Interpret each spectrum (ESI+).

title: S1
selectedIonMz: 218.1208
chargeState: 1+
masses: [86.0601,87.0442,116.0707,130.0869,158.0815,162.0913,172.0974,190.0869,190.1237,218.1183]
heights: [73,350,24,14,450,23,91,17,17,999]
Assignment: Unassigned. RT 297 s.

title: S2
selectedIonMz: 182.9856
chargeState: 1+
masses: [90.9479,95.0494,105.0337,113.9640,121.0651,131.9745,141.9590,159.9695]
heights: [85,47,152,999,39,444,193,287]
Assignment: Reads as inorganic or metal-containing ion. RT 265 s.

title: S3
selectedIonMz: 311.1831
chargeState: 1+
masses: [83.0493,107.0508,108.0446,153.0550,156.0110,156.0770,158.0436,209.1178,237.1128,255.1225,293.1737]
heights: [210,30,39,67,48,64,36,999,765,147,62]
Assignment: C17H27O5+; most likely C17H26O5 as [M+H]+. No structure assigned. RT 272 s.
Peaks:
  83.0493 = C5H7O+
  153.0550 = C8H9O3+
  209.1178 = C12H17O3+
  237.1128 = C13H17O4+ (C4H10O lost)
  255.1225 = C13H19O5+ (C4H8 lost)
  293.1737 = C17H25O4+ (H2O lost)

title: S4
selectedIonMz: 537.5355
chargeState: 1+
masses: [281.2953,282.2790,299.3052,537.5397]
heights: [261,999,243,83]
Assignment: Likely N-[2-(hexadecanoylamino)ethyl]hexadecanamide, CCCCCCCCCCCCCCCC(=O)NCCNC(=O)CCCCCCCCCCCCCCC or a close isomer (C34H68N2O2, [M+H]+). RT 407 s.
Peaks:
  281.2953 = C18H37N2+
  282.2790 = C18H36NO+
  299.3052 = C18H39N2O+
  537.5397 = precursor
Ranked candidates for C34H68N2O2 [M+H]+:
  N-[2-(hexadecanoylamino)ethyl]hexadecanamide, CCCCCCCCCCCCCCCC(=O)NCCNC(=O)CCCCCCCCCCCCCCC (0.73)
  2-hexyl-N-[2-(2-hexyldecanoylamino)ethyl]decanamide, CCCCCCCCC(CCCCCC)C(=O)NCCNC(=O)C(CCCCCC)CCCCCCCC (0.04)
  none of these (0.23)

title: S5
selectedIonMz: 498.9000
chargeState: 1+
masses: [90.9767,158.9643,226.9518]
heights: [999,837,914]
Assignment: Probably not a sample metabolite as such: salt cluster ion, C7H3O10F6Na6+. RT 402 s.

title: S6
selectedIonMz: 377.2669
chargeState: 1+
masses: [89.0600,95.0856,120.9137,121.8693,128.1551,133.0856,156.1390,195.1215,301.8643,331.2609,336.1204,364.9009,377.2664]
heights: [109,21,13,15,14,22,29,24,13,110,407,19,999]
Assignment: Neutral losses: CH2O2 to 331.2609. RT 337 s.

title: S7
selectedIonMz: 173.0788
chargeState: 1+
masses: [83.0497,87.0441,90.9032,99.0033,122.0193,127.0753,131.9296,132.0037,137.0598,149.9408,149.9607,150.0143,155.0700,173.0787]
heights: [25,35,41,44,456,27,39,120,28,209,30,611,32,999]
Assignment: Ion formula probably C6H14NaO4+. The call may need more than this one scan. Some main peaks are unassigned, so the spectrum may be mixed. RT 87 s.

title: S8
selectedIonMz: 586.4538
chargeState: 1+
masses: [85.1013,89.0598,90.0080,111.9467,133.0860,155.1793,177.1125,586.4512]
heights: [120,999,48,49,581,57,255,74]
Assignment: Tentatively CCCCCCCCCCCOCCOCCOCCOCCOCCOCCOCCOCCOCCO or a related isomer (C29H60O10, [M+NH4]+). RT 319 s.
Peaks:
  85.1013 = C6H13+
  89.0598 = C4H9O2+
  133.0860 = C6H13O3+
  155.1793 = C11H23+
  177.1125 = C8H17O4+
  586.4512 = precursor
Ranked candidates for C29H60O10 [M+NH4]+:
  CCCCCCCCCCCOCCOCCOCCOCCOCCOCCOCCOCCOCCO (0.69)
  none of these (0.31)

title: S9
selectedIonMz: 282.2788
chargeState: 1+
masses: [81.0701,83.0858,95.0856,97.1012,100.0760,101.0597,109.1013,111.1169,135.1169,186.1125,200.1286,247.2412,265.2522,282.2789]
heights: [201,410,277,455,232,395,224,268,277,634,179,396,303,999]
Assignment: The ion is C18H36NO+. Class: Fatty Acyls. RT 340 s.
Peaks:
  81.0701 = C6H9+
  83.0858 = C6H11+
  95.0856 = C7H11+
  97.1012 = C7H13+
  100.0760 = C5H10NO+
  109.1013 = C8H13+
  111.1169 = C8H15+
  135.1169 = C10H15+
  247.2412 = C18H31+ (H2O + NH3 lost)
  265.2522 = C18H33O+ (NH3 lost)
  282.2789 = precursor

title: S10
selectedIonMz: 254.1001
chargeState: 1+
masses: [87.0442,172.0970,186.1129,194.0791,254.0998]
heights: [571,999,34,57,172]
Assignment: [M+Na]+ of C10H17NO5; best candidate, uncertain: 2-[acetyl(2-acetyloxyethyl)amino]ethyl acetate, CC(=O)OCCN(CCOC(C)=O)C(C)=O. RT 366 s.
Peaks:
  87.0442 = C4H7O2+
  172.0970 = C8H14NO3+ (C2H3NaO2 lost)
  194.0791 = C8H13NNaO3+ (C2H4O2 lost)
  254.0998 = precursor
Ranked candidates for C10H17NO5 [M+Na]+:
  2-[acetyl(2-acetyloxyethyl)amino]ethyl acetate, CC(=O)OCCN(CCOC(C)=O)C(C)=O (0.65)
  none of these (0.35)

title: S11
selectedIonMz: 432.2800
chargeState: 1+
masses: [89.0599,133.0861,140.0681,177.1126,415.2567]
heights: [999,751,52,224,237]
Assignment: Likely Nonaethylene glycol, OCCOCCOCCOCCOCCOCCOCCOCCOCCO (C18H38O10, [M+NH4]+). Class: Organooxygen compounds. RT 125 s.
Peaks:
  89.0599 = C4H9O2+
  133.0861 = C6H13O3+
  177.1126 = C8H17O4+
  415.2567 = C18H39O10+ (NH3 lost)
Ranked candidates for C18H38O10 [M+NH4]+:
  Nonaethylene glycol, OCCOCCOCCOCCOCCOCCOCCOCCOCCO (0.88)
  none of these (0.12)

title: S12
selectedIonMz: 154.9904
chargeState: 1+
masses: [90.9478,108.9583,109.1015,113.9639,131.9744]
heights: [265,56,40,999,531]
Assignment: Probably not a sample metabolite as such: iron adduct ion, FeC4H7N2O+. RT 204 s.

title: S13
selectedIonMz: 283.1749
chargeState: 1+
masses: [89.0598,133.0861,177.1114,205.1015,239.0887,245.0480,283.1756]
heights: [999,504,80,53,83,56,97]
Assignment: Likely Hexaethylene glycol, OCCOCCOCCOCCOCCOCCO or a close isomer (C12H26O7, [M+H]+). RT 82 s.
Peaks:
  89.0598 = C4H9O2+
  133.0861 = C6H13O3+
  177.1114 = C8H17O4+
  283.1756 = precursor
Ranked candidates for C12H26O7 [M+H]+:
  Hexaethylene glycol, OCCOCCOCCOCCOCCOCCO (0.41)
  none of these (0.59)

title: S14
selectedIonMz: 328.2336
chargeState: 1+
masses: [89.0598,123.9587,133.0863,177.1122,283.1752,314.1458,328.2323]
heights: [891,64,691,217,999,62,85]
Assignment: [M+NH4]+ of C14H30O7; best candidate, uncertain: CCOCCOCCOCCOCCOCCOCCO. RT 91 s.
Peaks:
  89.0598 = C4H9O2+
  133.0863 = C6H13O3+
  177.1122 = C8H17O4+
  283.1752 = C12H27O7+ (C2H7N lost)
  328.2323 = precursor
Ranked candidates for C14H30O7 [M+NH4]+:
  CCOCCOCCOCCOCCOCCOCCO (0.63)
  none of these (0.37)

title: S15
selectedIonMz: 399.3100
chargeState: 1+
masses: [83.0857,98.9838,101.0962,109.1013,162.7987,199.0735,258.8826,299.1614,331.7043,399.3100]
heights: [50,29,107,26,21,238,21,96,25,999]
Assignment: Unknown. RT 337 s.

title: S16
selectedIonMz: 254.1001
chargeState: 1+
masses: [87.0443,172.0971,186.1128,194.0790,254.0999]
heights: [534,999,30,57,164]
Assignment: [M+Na]+ of C10H17NO5; best candidate, uncertain: 2-[acetyl(2-acetyloxyethyl)amino]ethyl acetate, CC(=O)OCCN(CCOC(C)=O)C(C)=O. Class: Carboxylic acids and derivatives. RT 409 s.
Peaks:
  87.0443 = C4H7O2+
  172.0971 = C8H14NO3+ (C2H3NaO2 lost)
  194.0790 = C8H13NNaO3+ (C2H4O2 lost)
  254.0999 = precursor
Ranked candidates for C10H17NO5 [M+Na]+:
  2-[acetyl(2-acetyloxyethyl)amino]ethyl acetate, CC(=O)OCCN(CCOC(C)=O)C(C)=O (0.65)
  none of these (0.35)

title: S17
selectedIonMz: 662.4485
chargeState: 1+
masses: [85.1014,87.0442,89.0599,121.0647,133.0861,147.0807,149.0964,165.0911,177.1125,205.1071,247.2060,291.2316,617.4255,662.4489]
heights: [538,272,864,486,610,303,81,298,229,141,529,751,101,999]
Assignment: [M+NH4]+ of C34H60O11; best candidate, uncertain: CCCCCCCCCc1ccc(OCCOCCOCCOCCOCCOCCOCCOCCOCCC(=O)O)cc1. RT 330 s.
Peaks:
  85.1014 = C6H13+
  87.0442 = C4H7O2+
  89.0599 = C4H9O2+
  121.0647 = C8H9O+
  133.0861 = C6H13O3+
  147.0807 = C10H11O+
  149.0964 = C10H13O+
  165.0911 = C10H13O2+
  177.1125 = C8H17O4+
  205.1071 = C9H17O5+
  247.2060 = C17H27O+
  291.2316 = C19H31O2+
  617.4255 = C33H61O10+ (CH3NO lost)
  662.4489 = precursor
Ranked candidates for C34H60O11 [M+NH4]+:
  CCCCCCCCCc1ccc(OCCOCCOCCOCCOCCOCCOCCOCCOCCC(=O)O)cc1 (0.55)
  CCCCCCCCCc1ccc(OCCOCCOCCOCCOCCOCCOCCOCCOCC(=O)OC)cc1 (0.05)
  CCCCCCCCc1ccc(OCCOCCOCCOCCOCCOCCOCCOCCOCCOCC=O)cc1 (0.03)
  none of these (0.37)

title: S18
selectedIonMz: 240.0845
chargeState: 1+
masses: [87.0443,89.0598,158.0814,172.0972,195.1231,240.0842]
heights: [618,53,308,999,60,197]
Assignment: Formula candidates: C9H15NNaO5+ 0.14. RT 216 s.

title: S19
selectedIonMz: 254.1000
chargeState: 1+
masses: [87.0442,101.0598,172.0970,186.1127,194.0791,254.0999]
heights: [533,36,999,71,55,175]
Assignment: [M+Na]+ of C10H17NO5; best candidate, uncertain: 2-[acetyl(2-acetyloxyethyl)amino]ethyl acetate, CC(=O)OCCN(CCOC(C)=O)C(C)=O. RT 330 s.
Peaks:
  87.0442 = C4H7O2+
  172.0970 = C8H14NO3+ (C2H3NaO2 lost)
  186.1127 = C9H16NO3+ (CHNaO2 lost)
  194.0791 = C8H13NNaO3+ (C2H4O2 lost)
  254.0999 = precursor
Ranked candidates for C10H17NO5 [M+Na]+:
  2-[acetyl(2-acetyloxyethyl)amino]ethyl acetate, CC(=O)OCCN(CCOC(C)=O)C(C)=O (0.65)
  none of these (0.35)

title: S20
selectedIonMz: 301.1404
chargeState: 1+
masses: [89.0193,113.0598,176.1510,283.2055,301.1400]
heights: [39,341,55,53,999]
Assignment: Ion formula probably C16H22NaO4+. RT 322 s.
Peaks:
  113.0598 = C6H9O2+
  301.1400 = precursor

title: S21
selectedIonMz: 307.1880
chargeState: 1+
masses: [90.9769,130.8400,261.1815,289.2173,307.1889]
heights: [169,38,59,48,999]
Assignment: Ion formula probably C16H28NaO4+. RT 308 s.

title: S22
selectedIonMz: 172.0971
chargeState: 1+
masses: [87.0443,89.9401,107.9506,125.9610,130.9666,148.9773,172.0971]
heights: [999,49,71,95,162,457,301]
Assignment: Ion formula probably C8H14NO3+. The call may need more than this one scan. RT 178 s.
Peaks:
  87.0443 = C4H7O2+ (C4H7NO lost)
  172.0971 = precursor

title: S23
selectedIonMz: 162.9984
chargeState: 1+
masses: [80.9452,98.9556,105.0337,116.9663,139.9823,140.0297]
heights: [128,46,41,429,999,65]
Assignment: Reads as inorganic or metal-containing ion. RT 171 s.

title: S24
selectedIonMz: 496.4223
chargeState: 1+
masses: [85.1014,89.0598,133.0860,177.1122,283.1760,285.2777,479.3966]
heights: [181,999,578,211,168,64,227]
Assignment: Ion formula probably C26H58NO7+. The call may need more than this one scan. RT 342 s.
Peaks:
  85.1014 = C6H13+
  283.1760 = C12H27O7+
  479.3966 = C26H55O7+ (NH3 lost)
Ranked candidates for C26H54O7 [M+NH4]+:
  3,6,9,12,15,18-Hexaoxadotriacontan-1-ol, CCCCCCCCCCCCCCOCCOCCOCCOCCOCCOCCO (0.20)
  none of these (0.80)

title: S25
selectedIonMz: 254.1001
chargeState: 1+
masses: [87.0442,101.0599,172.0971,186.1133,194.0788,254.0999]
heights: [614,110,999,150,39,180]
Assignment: [M+Na]+ of C10H17NO5; best candidate, uncertain: 2-[acetyl(2-acetyloxyethyl)amino]ethyl acetate, CC(=O)OCCN(CCOC(C)=O)C(C)=O. RT 176 s.
Peaks:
  87.0442 = C4H7O2+
  101.0599 = C5H9O2+
  172.0971 = C8H14NO3+ (C2H3NaO2 lost)
  186.1133 = C9H16NO3+ (CHNaO2 lost)
  254.0999 = precursor
Ranked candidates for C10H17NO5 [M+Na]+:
  2-[acetyl(2-acetyloxyethyl)amino]ethyl acetate, CC(=O)OCCN(CCOC(C)=O)C(C)=O (0.65)
  none of these (0.35)

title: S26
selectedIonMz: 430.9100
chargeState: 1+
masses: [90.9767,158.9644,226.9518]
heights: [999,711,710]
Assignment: Reads as inorganic or metal-containing ion. RT 404 s.

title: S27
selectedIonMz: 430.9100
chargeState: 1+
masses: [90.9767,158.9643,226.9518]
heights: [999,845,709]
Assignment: Reads as inorganic or metal-containing ion. RT 370 s.

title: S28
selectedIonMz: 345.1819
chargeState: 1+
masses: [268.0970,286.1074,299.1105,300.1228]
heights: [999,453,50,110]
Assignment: Ion formula probably C19H25N2O4+. RT 255 s.
Peaks:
  268.0970 = C16H14NO3+ (C3H11NO lost)
  286.1074 = C16H16NO4+ (C3H9N lost)
  300.1228 = C17H18NO4+ (C2H7N lost)
Ranked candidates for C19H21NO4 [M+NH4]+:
  CCCOC(=O)c1cccc(N2C(=O)C3C4CCC(C4)C3C2=O)c1 (0.12)
  CC(C)OC(=O)c1cccc(N2C(=O)C3C4CCC(C4)C3C2=O)c1 (0.08)
  CC(C)OC(=O)c1cc2cc3c4c(c2oc1=O)CCCN4CCC3 (0.04)
  none of these (0.76)

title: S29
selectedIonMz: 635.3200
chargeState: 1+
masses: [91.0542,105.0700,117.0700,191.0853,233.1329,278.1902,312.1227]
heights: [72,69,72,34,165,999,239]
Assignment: No annotation. RT 224 s.

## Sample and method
Mass spectrometer: Q-Exactive
Preparation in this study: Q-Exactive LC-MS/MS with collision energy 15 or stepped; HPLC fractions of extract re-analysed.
Run type: pooled QC
Data set: Methylobacter Natural Product Discovery
